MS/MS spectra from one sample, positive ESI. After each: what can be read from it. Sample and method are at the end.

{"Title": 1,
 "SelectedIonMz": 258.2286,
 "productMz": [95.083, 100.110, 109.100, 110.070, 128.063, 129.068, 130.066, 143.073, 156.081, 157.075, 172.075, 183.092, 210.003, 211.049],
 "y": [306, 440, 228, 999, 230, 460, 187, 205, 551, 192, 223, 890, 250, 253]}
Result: No confident match or formula. tR 5.2 min.

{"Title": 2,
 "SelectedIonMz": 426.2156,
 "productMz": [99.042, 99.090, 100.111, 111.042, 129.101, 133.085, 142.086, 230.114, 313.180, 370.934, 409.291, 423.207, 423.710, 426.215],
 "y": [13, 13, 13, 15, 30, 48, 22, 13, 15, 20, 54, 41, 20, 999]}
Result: By mass alone: 100.111 C6H14N+, 99.090 C5H11N2+. tR 5.5 min.

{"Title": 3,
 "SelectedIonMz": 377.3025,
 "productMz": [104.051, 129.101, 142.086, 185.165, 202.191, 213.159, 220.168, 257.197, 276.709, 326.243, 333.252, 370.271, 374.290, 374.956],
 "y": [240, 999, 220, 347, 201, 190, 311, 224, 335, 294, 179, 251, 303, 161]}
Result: No confident match or formula. tR 5.8 min.

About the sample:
Organism: Photorhabdus or Xenorhabdus
Mass spectrometer: impact
Preparation in this study: Bacterial cultures grown in two media, extracted with methanol, analysed by LC-MS/MS on a Bruker impact qTOF.
Material: bacterial culture extract
Extract: methanol
Method: Bruker impact qTOF LC-MS/MS
Project: PhotoXeno Thai screen
